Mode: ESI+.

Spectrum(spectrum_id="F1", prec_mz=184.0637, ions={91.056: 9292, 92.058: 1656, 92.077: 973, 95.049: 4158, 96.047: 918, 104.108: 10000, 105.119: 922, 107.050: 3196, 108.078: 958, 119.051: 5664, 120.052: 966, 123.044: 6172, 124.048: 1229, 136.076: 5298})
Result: Losses from the precursor: SO3 to 104.108. By mass alone: 107.050 C7H7O+. No formula scored well. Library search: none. Retention time: 18 s.

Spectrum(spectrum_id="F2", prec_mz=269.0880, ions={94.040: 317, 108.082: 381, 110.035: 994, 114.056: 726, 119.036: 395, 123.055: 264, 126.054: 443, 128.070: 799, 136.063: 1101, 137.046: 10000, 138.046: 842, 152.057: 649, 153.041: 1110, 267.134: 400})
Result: [M+H]+ of C10H12N4O5; best candidate, uncertain: Inosine, O=c1nc[nH]c2c1ncn2C1OC(CO)C(O)C1O. Retention time: 22 s.
Chance of each structure for C10H12N4O5 [M+H]+: Inosine, O=c1nc[nH]c2c1ncn2C1OC(CO)C(O)C1O (55%); Allopurinol riboside, OCC1OC(n2ncc3c(O)ncnc32)C(O)C1O (16%); not listed (29%)
Annotated peaks: 153.041 = C5H5N4O2+; 137.046 = C5H5N4O+; 136.063 = C7H8N2O+•; 128.070 = C6H10NO2+; 126.054 = C6H8NO2+; 114.056 = C5H8NO2+; 110.035 = C4H4N3O+

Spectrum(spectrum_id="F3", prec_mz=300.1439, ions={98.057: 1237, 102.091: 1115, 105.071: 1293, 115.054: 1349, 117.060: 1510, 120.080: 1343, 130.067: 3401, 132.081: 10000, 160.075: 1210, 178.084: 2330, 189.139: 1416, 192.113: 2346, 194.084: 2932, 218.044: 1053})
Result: Best ion formula, uncertain: C14H22NO6+. Retention time: 46 s.
Annotated peaks: 160.075 = C10H10NO+; 132.081 = C9H10N+; 115.054 = C9H7+; 105.071 = C8H9+; 102.091 = C5H12NO+

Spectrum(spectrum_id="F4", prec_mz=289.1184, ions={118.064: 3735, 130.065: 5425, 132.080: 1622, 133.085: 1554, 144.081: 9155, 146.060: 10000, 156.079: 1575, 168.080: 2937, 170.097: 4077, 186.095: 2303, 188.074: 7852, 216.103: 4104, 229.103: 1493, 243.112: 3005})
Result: Ion C15H17N2O4+, likely [M+H]+ of C15H16N2O4; structure open. Retention time: 117 s.
Chance of each structure for C15H16N2O4 [M+H]+: 3-(1H-indol-3-yl)-2-(3-oxobutanoylamino)propanoic acid, CC(=O)CC(=O)NC(Cc1c[nH]c2ccccc12)C(=O)O (15%); C=CCOC(=O)NC(Cc1c[nH]c2ccccc12)C(=O)O (8%); 3-(1H-indol-3-yl)-2-(4-oxobutanoylamino)propanoic acid, O=CCCC(=O)NC(Cc1c[nH]c2ccccc12)C(=O)O (3%); 2-(diacetylamino)-3-(1H-indol-3-yl)propanoic acid, CC(=O)N(C(C)=O)C(Cc1c[nH]c2ccccc12)C(=O)O (3%); not listed (71%)
Annotated peaks: 170.097 = C12H12N+; 146.060 = C9H8NO+; 144.081 = C10H10N+; 132.080 = C9H10N+; 130.065 = C9H8N+

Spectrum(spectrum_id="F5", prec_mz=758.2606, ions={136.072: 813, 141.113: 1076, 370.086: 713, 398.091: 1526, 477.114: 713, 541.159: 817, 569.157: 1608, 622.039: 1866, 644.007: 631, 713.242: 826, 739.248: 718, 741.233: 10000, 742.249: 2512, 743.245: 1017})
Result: Losses from the precursor: NH3 to 741.233. Formula candidates: C32H44N3O18+ (62% of fragment height). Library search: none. Retention time: 137 s.

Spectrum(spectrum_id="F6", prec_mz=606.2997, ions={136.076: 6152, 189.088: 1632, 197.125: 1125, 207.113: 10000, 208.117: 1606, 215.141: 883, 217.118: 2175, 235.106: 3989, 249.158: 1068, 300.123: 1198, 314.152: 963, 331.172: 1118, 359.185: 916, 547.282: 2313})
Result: By mass alone: 136.076 C8H10NO+. Possible markers: 136.076 (tyrosine immonium). No formula scored well. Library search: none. Retention time: 154 s.

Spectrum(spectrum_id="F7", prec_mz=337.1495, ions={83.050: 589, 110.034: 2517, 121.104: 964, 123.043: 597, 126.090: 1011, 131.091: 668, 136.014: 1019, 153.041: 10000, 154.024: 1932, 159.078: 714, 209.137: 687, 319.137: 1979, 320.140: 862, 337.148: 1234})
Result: By mass alone: 110.034 C4H4N3O+, 83.050 C5H7O+. Formula candidates: C15H21N4O5+ (55% of fragment height). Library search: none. Retention time: 187 s.

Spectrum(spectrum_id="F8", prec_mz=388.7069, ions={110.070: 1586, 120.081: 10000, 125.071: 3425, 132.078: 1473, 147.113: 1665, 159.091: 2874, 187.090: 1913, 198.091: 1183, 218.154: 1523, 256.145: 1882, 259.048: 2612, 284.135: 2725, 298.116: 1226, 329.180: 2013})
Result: By mass alone: 147.113 C6H15N2O2+, 125.071 C6H9N2O+, 120.081 C8H10N+. Possible markers: 120.081 (phenylalanine immonium). No formula scored well. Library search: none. Retention time: 190 s.

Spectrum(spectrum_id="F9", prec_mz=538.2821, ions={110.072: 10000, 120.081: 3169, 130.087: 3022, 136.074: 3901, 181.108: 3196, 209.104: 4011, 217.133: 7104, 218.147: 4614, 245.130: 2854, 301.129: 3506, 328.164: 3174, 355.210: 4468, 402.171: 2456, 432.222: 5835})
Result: By mass alone: 130.087 C6H12NO2+, 120.081 C8H10N+. Possible markers: 120.081 (phenylalanine immonium). No formula scored well. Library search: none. Retention time: 198 s.

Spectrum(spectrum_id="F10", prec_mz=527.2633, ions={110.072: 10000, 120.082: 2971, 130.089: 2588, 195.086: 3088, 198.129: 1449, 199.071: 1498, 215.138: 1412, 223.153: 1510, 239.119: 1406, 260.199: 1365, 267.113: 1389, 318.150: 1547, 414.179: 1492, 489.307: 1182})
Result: No formula scored well. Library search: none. Retention time: 205 s.

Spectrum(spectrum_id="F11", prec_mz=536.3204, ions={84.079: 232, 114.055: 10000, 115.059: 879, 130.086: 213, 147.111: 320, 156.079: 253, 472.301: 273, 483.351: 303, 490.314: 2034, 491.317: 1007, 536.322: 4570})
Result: Losses from the precursor: CH2O2 to 490.314. By mass alone: 114.055 C5H8NO2+. No formula scored well. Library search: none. Retention time: 207 s.

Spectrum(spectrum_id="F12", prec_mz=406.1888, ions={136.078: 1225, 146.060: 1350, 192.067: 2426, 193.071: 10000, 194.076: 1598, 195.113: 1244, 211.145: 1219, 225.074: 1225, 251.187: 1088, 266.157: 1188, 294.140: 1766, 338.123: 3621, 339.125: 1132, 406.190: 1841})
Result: No formula scored well. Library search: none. Retention time: 211 s.

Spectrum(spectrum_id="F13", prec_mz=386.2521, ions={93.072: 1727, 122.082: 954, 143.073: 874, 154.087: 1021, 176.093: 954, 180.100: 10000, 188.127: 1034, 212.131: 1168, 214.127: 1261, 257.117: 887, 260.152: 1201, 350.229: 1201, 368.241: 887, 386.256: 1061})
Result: No formula scored well. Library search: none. Retention time: 215 s.

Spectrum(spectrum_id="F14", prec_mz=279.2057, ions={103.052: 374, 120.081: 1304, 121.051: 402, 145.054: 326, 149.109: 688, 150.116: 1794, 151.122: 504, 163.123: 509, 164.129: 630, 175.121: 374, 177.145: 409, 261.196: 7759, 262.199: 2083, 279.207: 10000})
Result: Best ion formula, uncertain: C16H27N2O2+. Retention time: 216 s.
Annotated peaks: 279.207 = C16H27N2O2+ precursor; 261.196 = C16H25N2O+ (H2O lost); 163.123 = C10H15N2+; 151.122 = C9H15N2+; 150.116 = C9H14N2+•; 120.081 = C8H10N+

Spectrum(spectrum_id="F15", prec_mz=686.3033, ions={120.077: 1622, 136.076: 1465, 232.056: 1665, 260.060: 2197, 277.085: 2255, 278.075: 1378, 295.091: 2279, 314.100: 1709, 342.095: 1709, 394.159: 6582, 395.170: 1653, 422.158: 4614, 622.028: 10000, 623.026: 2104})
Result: By mass alone: 136.076 C8H10NO+. No formula scored well. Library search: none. Retention time: 221 s.

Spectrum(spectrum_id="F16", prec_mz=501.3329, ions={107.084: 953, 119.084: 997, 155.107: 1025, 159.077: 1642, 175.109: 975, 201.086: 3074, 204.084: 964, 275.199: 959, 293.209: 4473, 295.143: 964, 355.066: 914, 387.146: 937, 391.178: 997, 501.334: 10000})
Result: By mass alone: 159.077 C6H11N2O3+. No formula scored well. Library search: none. Retention time: 237 s.

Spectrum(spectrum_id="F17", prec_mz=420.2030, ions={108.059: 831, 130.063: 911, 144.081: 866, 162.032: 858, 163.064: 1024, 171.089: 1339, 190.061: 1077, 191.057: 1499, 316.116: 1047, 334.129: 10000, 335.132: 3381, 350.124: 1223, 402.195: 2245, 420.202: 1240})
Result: Ion C23H26N5O3+, likely [M+H]+ of C23H25N5O3; structure open. Likely class: Indoles and derivatives. Retention time: 250 s.
Chance of each structure for C23H25N5O3 [M+H]+: C=CC(C)(C)C12CC3(O)C(=O)NC(=Cc4c[nH]cn4)C(=O)N3C1(C)Nc1ccccc12 (in silico) (8%); C=CC(C)(C)C12CC3(O)C(=O)NC(=Cc4c[nH]cn4)C(=O)N3C1N(C)c1ccccc12 (in silico) (5%); not listed (87%)
Annotated peaks: 420.202 = C23H26N5O3+ precursor; 350.124 = C18H16N5O3+ (C5H10 lost); 334.129 = C18H16N5O2+ (C5H10O lost); 191.057 = C8H7N4O2+; 190.061 = C9H8N3O2+; 163.064 = C9H9NO2+•; 144.081 = C10H10N+

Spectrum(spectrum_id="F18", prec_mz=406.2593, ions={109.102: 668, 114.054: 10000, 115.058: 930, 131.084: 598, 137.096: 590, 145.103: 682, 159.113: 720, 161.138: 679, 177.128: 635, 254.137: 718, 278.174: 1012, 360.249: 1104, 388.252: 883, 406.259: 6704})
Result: Best ion formula, uncertain: C23H36NO5+. Retention time: 264 s.
Annotated peaks: 406.259 = C23H36NO5+ precursor; 278.174 = C16H24NO3+; 177.128 = C12H17O+; 137.096 = C9H13O+; 114.054 = C5H8NO2+; 109.102 = C8H13+

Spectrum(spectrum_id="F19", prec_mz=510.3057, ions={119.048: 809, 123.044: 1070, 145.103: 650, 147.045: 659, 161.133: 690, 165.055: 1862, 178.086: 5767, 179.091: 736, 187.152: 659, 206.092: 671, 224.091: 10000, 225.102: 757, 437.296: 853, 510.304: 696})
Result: By mass alone: 161.133 C12H17+, 123.044 C7H7O2+. No formula scored well. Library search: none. Retention time: 266 s.

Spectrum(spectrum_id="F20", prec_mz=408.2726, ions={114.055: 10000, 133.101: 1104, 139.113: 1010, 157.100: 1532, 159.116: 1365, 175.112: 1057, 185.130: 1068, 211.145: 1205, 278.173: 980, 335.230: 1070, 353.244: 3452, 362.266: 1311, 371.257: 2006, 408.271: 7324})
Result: By mass alone: 133.101 C10H13+, 114.055 C5H8NO2+. No formula scored well. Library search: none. Retention time: 279 s.

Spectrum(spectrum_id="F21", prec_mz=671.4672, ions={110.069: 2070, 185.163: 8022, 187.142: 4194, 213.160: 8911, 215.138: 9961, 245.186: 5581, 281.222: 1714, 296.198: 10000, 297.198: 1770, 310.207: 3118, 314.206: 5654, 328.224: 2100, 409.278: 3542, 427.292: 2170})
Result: Best ion formula, uncertain: C33H63N6O8+. Retention time: 281 s.
Annotated peaks: 427.292 = C21H39N4O5+; 409.278 = C16H37N6O6+; 328.224 = C16H30N3O4+; 281.222 = C16H29N2O2+; 245.186 = C12H25N2O3+; 213.160 = C11H21N2O2+

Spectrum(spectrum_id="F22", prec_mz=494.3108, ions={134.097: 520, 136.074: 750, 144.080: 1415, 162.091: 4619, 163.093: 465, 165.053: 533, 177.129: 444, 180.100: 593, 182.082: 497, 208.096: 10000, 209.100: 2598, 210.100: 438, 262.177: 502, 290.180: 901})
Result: Best ion formula, uncertain: C27H44NO7+. Retention time: 286 s.
Annotated peaks: 208.096 = C11H14NO3+; 162.091 = C10H12NO+; 144.080 = C10H10N+; 134.097 = C9H12N+

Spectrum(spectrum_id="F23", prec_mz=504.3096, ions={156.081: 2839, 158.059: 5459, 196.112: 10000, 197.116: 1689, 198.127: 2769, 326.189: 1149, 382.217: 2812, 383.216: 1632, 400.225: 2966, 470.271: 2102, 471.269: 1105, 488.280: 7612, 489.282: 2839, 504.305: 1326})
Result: Best ion formula, uncertain: C32H42NO4+. Another ion of the same compound would help confirm this. Retention time: 348 s.
Annotated peaks: 488.280 = C31H38NO4+ (CH4 lost); 326.189 = C24H24N+; 198.127 = C14H16N+; 196.112 = C14H14N+; 158.059 = C10H8NO+; 156.081 = C11H10N+

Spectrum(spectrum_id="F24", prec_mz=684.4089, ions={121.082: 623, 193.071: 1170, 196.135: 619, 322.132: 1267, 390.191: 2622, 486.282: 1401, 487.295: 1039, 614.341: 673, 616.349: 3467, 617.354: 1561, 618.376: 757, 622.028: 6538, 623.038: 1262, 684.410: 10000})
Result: No formula scored well. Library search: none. Retention time: 370 s.

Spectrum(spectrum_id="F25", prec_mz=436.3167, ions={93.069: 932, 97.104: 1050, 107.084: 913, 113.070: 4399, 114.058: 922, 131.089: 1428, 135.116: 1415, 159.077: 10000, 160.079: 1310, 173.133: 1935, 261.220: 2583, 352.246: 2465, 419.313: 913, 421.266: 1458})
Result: Probably FA 18:3 amide of citrulline, C24H41N3O4, as [M+H]+. Retention time: 375 s.
Annotated peaks: 173.133 = C13H17+; 159.077 = C6H11N2O3+; 135.116 = C10H15+; 113.070 = C5H9N2O+; 93.069 = C7H9+

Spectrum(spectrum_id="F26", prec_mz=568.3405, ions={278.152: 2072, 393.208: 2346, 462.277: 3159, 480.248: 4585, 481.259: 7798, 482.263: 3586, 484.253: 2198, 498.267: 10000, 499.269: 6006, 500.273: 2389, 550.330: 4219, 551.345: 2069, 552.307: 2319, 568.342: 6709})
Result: Losses from the precursor: H2O to 550.330. No formula scored well. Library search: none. Retention time: 431 s.

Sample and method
Organism: Mus musculus
MS platform: impact
Material: caecum tissue
Method: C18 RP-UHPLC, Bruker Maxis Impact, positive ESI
Health: healthy
Extract: methanol-water (1:1)
Study: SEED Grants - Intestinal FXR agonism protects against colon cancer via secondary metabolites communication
Tags: SEED Grants, Mouse, GNPS, Metabolomics
Repository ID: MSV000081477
